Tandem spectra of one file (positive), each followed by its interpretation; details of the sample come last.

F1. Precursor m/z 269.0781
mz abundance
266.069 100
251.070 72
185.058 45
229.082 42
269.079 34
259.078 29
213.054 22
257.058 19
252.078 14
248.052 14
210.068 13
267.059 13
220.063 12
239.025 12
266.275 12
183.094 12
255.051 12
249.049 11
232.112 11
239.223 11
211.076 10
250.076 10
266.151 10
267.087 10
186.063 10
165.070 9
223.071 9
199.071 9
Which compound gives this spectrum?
The ion is C14H14NaO4+. A better scan would help confirm this. Much of the strong signal is not assigned to this ion. tR 5.4 min.

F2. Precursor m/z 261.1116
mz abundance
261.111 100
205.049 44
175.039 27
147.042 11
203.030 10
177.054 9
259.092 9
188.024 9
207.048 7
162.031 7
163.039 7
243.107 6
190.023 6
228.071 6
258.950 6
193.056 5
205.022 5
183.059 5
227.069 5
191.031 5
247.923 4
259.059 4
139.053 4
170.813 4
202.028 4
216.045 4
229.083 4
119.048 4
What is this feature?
Likely formula C15H16O4 ([M+H]+, ion C15H17O4+). tR 5.6 min.
Structure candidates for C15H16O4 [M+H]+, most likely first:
- 5-hydroxy-7-methoxy-6-(3-methylbut-2-enyl)chromen-2-one, COc1cc2oc(=O)ccc2c(O)c1CC=C(C)C (18%)
- COc1c(CC=C(C)C)c(O)cc2oc(=O)ccc12 (9%)
- 5-hydroxy-8-methoxy-3-(1-pentenyl)isocoumarin, CCCC=Cc1cc2c(O)ccc(OC)c2c(=O)o1 (7%)
- 5-hydroxy-7-methoxy-8-prenyl-coumarin, COc1cc(O)c2ccc(=O)oc2c1CC=C(C)C (3%)
- something else (63%)
Assigned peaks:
- m/z 119.048 C8H7O+
- m/z 139.053 C11H7+
- m/z 163.039 C9H7O3+ (C6H10O lost)
- m/z 175.039 C10H7O3+ (C5H10O lost)
- m/z 177.054 C10H9O3+ (C5H8O lost)
- m/z 205.049 C11H9O4+ (C4H8 lost)
- m/z 227.069 C14H11O3+ (CH6O lost)
- m/z 261.111 C15H17O4+ (precursor)

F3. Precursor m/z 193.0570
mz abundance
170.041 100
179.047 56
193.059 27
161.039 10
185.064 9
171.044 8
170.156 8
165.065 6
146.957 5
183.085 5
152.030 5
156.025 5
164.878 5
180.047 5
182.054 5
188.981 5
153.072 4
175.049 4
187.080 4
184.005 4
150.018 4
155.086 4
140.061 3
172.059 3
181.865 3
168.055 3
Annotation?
Likely calcium adduct ion: CaC6H17O2S+. tR 5.4 min.

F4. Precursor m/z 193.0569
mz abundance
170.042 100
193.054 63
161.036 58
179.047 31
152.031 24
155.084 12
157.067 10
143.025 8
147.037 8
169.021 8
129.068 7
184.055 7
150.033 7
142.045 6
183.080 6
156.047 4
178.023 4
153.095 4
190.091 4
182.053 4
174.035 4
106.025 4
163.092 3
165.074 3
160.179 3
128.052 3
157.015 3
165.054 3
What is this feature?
Likely calcium adduct ion: CaC6H17O2S+. tR 5.5 min.

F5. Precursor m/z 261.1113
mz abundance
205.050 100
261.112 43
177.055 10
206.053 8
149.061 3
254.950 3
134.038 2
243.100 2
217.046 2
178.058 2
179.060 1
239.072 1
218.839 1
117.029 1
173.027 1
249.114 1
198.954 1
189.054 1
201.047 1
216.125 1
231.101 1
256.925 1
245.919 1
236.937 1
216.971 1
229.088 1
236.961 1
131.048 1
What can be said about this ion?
Likely formula C15H16O4 ([M+H]+, ion C15H17O4+). A better scan would help confirm this. tR 5.3 min.
Assigned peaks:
- m/z 177.055 C10H9O3+ (C5H8O lost)
- m/z 205.050 C11H9O4+ (C4H8 lost)
- m/z 261.112 C15H17O4+ (precursor)

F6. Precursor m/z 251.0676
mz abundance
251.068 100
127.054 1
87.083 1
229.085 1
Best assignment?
The ion is C14H12NaO3+. This ion alone may not settle the call. tR 5.4 min.

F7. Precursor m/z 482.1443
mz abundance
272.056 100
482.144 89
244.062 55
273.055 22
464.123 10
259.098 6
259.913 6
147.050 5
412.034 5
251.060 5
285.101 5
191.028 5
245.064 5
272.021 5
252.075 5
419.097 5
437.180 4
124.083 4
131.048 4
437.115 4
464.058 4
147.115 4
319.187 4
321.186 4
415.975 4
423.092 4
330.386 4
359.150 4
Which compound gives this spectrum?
Likely formula C25H23NO9 ([M+H]+, ion C25H24NO9+). A better scan would help confirm this. tR 5.3 min.
Assigned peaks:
- m/z 131.048 C9H7O+
- m/z 259.098 C15H15O4+
- m/z 272.056 C14H10NO5+
- m/z 482.144 C25H24NO9+ (precursor)

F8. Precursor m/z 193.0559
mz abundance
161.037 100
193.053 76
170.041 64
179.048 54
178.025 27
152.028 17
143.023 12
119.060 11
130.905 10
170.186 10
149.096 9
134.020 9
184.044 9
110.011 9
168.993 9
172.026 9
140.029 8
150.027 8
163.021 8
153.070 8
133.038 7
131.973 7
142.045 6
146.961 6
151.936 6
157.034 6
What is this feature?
Likely calcium adduct ion: CaC6H17O2S+. tR 5.5 min.

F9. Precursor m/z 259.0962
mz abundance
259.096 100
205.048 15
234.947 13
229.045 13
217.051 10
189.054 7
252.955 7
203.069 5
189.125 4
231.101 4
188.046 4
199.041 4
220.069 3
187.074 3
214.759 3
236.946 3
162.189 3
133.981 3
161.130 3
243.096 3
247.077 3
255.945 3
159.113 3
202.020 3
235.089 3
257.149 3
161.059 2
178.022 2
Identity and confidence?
The ion is C15H15O4+. tR 5.3 min.

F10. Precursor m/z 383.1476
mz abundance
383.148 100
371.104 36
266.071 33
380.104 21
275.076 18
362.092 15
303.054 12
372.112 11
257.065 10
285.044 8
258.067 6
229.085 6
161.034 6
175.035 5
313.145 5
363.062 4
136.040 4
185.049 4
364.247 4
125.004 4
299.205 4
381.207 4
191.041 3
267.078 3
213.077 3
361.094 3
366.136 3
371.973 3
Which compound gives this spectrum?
Best ion formula, uncertain: C22H23O6+. A better scan would help confirm this. tR 5.5 min.

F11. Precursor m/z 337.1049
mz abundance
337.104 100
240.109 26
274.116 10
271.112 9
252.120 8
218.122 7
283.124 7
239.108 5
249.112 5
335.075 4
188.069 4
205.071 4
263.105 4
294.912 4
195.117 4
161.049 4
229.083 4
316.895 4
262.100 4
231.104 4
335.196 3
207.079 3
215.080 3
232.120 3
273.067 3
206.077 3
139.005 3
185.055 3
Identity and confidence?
Best ion formula, uncertain: C18H18NaO5+. This ion alone may not settle the call. tR 5.6 min.

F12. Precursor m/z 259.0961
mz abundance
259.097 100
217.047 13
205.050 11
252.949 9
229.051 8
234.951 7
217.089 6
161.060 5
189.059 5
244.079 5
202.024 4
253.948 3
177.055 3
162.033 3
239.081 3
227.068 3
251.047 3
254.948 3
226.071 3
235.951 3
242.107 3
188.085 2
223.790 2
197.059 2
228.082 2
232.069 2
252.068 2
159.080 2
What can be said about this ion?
Best ion formula, uncertain: C15H15O4+. tR 5.2 min.

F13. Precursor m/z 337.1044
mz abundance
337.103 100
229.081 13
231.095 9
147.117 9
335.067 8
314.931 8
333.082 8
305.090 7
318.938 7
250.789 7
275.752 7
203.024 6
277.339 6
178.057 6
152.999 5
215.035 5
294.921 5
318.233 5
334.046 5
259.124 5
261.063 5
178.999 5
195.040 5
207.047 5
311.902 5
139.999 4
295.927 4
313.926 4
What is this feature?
The ion is C18H18NaO5+. This ion alone may not settle the call. tR 5.6 min.

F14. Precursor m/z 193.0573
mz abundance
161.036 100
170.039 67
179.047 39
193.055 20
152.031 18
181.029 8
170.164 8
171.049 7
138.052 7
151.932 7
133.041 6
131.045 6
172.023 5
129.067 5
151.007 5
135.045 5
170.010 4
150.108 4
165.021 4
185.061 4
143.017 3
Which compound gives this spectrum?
Likely calcium adduct ion: CaC6H17O2S+. tR 5.5 min.

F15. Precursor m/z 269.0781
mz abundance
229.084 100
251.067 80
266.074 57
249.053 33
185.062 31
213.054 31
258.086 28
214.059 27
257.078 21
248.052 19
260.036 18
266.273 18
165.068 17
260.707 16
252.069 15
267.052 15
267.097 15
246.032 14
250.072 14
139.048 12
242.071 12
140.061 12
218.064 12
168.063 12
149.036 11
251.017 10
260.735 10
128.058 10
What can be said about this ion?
Best ion formula, uncertain: C14H14NaO4+. tR 5.4 min.

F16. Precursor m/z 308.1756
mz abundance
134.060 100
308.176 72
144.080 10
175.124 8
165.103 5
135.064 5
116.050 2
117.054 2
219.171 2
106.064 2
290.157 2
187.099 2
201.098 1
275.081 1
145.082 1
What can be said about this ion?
Likely Evodiamide, CNc1ccccc1C(=O)N(C)CCc1c[nH]c2ccccc12 (C19H21N3O, [M+H]+). tR 5.2 min.
Structure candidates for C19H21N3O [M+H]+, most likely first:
- Evodiamide, CNc1ccccc1C(=O)N(C)CCc1c[nH]c2ccccc12 (74%)
- something else (26%)
Assigned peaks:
- m/z 134.060 C8H8NO+ (*C(=O)c1ccccc1NC)
- m/z 144.080 C10H10N+ (*CCc1c[nH]c2ccccc12)
- m/z 165.103 C9H13N2O+ (*N(C)C(=O)c1ccccc1NC)
- m/z 175.124 C11H15N2+ (*N(C)CCc1c[nH]c2ccccc12)
- m/z 308.176 C19H22N3O+ (precursor)

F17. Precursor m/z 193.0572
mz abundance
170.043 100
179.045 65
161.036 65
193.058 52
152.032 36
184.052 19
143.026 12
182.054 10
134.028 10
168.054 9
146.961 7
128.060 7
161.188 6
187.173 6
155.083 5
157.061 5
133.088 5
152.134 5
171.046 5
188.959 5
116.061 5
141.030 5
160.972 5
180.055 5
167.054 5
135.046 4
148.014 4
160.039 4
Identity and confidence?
Likely calcium adduct ion: CaC6H17O2S+. tR 5.4 min.

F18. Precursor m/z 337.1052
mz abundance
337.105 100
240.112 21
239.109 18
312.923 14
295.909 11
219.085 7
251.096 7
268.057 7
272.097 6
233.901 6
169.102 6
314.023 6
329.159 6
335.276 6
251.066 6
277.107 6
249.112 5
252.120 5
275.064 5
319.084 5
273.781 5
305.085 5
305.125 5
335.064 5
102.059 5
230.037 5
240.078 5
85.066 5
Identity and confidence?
Best ion formula, uncertain: C18H18NaO5+. This ion alone may not settle the call. tR 5.6 min.

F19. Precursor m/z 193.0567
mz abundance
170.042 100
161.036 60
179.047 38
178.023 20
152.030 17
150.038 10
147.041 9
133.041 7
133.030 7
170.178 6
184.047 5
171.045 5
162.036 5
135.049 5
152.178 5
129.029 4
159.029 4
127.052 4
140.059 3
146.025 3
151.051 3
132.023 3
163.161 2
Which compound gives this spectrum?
Likely calcium adduct ion: CaC6H17O2S+. tR 5.5 min.

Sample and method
Organism or sample type: Citrus sinensis
Instrument: maXis 4G
Preparation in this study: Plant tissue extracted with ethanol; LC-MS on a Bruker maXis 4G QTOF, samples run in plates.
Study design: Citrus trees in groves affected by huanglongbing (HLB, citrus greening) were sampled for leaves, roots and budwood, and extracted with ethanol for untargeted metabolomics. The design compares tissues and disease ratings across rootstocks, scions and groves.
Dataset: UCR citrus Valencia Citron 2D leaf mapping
